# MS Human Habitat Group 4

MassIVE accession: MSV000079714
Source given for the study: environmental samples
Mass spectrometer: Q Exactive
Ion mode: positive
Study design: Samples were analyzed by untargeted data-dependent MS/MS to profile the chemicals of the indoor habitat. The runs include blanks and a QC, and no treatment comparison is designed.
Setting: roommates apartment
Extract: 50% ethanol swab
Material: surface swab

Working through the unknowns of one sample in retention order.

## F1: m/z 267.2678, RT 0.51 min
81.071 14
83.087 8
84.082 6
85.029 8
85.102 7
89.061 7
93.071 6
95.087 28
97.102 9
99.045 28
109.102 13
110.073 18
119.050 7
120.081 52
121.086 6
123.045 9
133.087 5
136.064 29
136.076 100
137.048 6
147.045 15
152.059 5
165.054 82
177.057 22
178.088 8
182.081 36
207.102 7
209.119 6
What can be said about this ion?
Small ions: 109.102 C8H13+.

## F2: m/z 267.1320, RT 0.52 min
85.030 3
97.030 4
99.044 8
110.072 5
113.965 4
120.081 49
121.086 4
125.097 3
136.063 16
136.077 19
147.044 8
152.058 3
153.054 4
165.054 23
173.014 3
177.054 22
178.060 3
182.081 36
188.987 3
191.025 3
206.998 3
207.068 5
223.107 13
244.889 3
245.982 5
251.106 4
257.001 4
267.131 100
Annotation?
Small ions: 110.072 C5H8N3+, 99.044 C5H7O2+.

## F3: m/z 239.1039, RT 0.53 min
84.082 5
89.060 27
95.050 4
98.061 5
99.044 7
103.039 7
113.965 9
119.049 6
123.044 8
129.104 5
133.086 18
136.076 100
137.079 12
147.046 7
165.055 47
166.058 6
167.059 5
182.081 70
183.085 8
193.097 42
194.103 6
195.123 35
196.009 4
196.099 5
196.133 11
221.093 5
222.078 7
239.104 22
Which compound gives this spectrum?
Small ions: 136.076 C8H10NO+, 123.044 C7H7O2+, 103.039 C4H7O3+, 99.044 C5H7O2+, 89.060 C4H9O2+. Possible markers: 136.076 (tyrosine immonium), 89.060 (polyethylene glycol unit).

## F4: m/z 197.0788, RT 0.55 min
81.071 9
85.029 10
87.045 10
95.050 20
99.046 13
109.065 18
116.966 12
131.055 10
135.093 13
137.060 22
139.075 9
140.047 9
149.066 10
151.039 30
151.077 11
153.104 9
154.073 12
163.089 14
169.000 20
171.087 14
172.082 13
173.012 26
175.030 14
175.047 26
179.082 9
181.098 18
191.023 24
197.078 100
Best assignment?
Ion formula probably C8H14NaO4+. This ion alone may not settle the call. Much of the strong signal is not assigned to this ion.

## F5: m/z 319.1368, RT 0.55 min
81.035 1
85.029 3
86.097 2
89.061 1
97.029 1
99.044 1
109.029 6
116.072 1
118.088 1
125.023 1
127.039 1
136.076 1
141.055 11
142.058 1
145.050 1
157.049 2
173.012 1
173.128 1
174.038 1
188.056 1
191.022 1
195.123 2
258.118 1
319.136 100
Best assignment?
Small ions: 136.076 C8H10NO+, 127.039 C6H7O3+, 125.023 C6H5O3+, 109.029 C6H5O2+, 99.044 C5H7O2+, 97.029 C5H5O2+, 86.097 C5H12N+, 85.029 C4H5O2+. Possible markers: 86.097 (leucine or isoleucine immonium).

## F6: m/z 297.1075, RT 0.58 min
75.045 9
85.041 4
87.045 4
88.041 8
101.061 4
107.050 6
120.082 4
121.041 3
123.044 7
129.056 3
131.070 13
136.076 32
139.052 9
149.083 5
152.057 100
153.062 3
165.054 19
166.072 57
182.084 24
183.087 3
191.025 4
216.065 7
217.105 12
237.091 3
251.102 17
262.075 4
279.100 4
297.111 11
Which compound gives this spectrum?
Ion formula probably C13H17N2O6+. This spectrum alone may not be enough to confirm it.

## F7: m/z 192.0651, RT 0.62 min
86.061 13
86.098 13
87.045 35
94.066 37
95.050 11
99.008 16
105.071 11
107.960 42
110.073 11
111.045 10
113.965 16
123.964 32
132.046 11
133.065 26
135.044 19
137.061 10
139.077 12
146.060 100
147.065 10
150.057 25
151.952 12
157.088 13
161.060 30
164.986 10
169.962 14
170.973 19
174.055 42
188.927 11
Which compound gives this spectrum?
Ion formula C10H10NO3+; adduct and structure open. May be an in-source fragment.

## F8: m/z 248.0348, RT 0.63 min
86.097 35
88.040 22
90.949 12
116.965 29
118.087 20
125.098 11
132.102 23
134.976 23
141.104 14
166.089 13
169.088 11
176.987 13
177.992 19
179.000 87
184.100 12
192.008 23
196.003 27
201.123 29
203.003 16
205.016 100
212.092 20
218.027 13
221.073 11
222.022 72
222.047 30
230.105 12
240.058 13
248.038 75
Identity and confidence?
Small ions: 88.040 C3H6NO2+.

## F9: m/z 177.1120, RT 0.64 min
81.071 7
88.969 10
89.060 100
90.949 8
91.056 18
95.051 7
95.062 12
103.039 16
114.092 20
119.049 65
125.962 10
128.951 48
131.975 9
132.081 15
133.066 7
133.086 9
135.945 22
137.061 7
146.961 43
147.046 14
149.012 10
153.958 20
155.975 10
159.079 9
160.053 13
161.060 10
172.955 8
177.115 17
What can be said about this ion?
Ion formula probably C8H17O4+. Much of the strong signal is not assigned to this ion.

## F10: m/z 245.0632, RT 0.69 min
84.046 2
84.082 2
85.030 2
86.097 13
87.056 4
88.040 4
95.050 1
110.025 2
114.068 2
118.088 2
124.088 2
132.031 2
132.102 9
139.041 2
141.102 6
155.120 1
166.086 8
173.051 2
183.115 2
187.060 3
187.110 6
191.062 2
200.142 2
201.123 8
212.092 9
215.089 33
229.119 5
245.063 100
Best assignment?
Small ions: 88.040 C3H6NO2+, 87.056 C3H7N2O+.

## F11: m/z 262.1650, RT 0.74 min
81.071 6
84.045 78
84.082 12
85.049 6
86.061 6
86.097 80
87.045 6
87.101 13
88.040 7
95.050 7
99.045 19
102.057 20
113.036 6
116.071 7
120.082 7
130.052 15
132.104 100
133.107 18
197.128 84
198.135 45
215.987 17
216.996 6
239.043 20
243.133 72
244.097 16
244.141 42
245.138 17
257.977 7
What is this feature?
Ion formula C12H24NO5+; adduct and structure open. This scan alone may not settle the call. Much of the strong signal is not assigned to this ion.

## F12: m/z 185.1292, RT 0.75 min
81.070 4 C6H9+
85.029 5 C4H5O2+
93.070 4
97.065 5 C6H9O+
98.060 10 C5H8NO+
100.076 7 C5H10NO+
102.092 4
105.935 3
109.065 6 C7H9O+
117.980 4
121.065 7 C8H9O+
123.945 4
125.060 7 C7H9O2+
125.107 28 C7H13N2+
126.091 100 C7H12NO+
127.075 3
127.095 8
128.951 4
139.075 4
141.091 3
143.118 15 C7H15N2O+
145.133 3
149.059 4
153.055 4
163.940 6
167.070 3
181.950 5
185.128 25 precursor
Which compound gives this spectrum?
Likely formula C9H16N2O2 ([M+H]+, ion C9H17N2O2+). (p = 0.81).
Candidates for C9H16N2O2 [M+H]+, with the chance of each: 0.47 N-[3-(2-oxopyrrolidin-1-yl)propyl]acetamide, CC(=O)NCCCN1CCCC1=O; 0.53 none of these

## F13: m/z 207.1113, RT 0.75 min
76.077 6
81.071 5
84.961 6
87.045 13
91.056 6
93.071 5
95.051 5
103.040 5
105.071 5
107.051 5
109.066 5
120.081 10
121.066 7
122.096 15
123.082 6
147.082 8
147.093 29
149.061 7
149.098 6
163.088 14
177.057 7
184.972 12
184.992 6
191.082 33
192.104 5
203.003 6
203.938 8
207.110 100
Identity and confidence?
Ion formula probably C9H16N2NaO2+. This ion alone may not settle the call.

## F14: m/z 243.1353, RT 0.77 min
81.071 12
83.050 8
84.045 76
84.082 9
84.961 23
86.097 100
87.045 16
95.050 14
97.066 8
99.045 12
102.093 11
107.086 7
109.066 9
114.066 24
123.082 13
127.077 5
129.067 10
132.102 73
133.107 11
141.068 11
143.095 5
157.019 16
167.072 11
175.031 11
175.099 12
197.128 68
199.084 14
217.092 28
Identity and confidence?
Small ions: 132.102 C6H14NO2+, 86.097 C5H12N+, 84.045 C4H6NO+. Possible markers: 86.097 (leucine or isoleucine immonium), 84.045 (glutamate or glutamine fragment).

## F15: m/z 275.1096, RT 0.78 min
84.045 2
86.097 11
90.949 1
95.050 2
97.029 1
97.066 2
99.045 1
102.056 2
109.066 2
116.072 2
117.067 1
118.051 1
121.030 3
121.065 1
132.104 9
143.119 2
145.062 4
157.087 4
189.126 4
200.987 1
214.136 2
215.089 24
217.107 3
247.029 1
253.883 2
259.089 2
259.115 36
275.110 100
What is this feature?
Mass differences fit C2H4O2 to 215.089. Small ions: 109.066 C7H9O+.

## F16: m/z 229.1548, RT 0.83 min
81.071 3
84.082 2
85.066 4
86.097 45 C5H12N+
95.050 3
95.087 3
97.065 4 C6H9O+
99.045 2
105.071 3
109.066 3
111.045 3
112.077 3
116.071 59 C5H10NO2+
117.075 4
123.082 4
125.060 5 C7H9O2+
126.092 5 C7H12NO+
139.077 3
149.061 3
151.075 9 C9H11O2+
167.070 100
167.109 3
168.074 13
169.086 13 C9H13O3+
181.088 3
185.129 4 C9H17N2O2+
193.088 4
229.154 33 precursor
Identity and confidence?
Likely formula C11H20N2O3 ([M+H]+, ion C11H21N2O3+). Likely class: Carboxylic acids and derivatives. This scan alone may not settle the call. (p = 0.87)

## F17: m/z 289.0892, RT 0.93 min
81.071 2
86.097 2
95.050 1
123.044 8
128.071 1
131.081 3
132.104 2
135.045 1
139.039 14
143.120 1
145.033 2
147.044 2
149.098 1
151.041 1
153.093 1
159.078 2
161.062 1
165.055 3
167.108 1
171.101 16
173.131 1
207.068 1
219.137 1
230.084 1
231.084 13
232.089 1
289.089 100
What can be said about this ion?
Small ions: 131.081 C5H11N2O2+, 123.044 C7H7O2+, 86.097 C5H12N+.

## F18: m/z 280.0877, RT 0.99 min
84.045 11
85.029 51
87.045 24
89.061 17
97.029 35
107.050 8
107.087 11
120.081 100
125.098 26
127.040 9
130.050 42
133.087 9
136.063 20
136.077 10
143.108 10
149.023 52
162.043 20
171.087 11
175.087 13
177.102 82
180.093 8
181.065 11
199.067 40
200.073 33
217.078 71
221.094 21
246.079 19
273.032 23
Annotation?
Unknown.

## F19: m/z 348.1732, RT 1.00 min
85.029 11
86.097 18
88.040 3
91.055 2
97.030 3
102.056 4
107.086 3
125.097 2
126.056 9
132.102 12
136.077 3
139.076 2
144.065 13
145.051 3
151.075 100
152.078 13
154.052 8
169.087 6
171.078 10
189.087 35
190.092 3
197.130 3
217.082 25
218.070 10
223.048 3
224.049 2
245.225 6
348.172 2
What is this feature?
Small ions: 144.065 C6H10NO3+, 132.102 C6H14NO2+, 86.097 C5H12N+, 85.029 C4H5O2+. Possible markers: 86.097 (leucine or isoleucine immonium).
